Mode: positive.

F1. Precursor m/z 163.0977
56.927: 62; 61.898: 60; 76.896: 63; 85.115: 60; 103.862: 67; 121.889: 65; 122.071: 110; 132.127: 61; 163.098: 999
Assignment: The ion is C8H11N4+. This scan alone may not settle the call. tR 45 s.

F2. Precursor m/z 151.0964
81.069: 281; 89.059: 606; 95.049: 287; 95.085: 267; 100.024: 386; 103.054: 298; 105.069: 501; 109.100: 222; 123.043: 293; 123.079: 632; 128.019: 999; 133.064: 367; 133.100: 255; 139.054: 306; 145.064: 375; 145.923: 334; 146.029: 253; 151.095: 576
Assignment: Likely formula C6H14O4 ([M+H]+, ion C6H15O4+). tR 69 s.

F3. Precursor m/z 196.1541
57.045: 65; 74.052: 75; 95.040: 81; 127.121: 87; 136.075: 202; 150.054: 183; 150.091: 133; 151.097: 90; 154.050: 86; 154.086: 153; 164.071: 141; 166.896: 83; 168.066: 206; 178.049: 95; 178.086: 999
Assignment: Low-mass fragments fit 57.045 C2H5N2+. tR 71 s.

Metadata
Source given for the study: environmental samples
Instrument: Q Exactive
Preparation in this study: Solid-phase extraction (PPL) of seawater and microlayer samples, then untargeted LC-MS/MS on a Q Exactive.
Setting: seaspray mesocosm
Material: sea surface microlayer
Extract: solid-phase extraction (PPL)
Title: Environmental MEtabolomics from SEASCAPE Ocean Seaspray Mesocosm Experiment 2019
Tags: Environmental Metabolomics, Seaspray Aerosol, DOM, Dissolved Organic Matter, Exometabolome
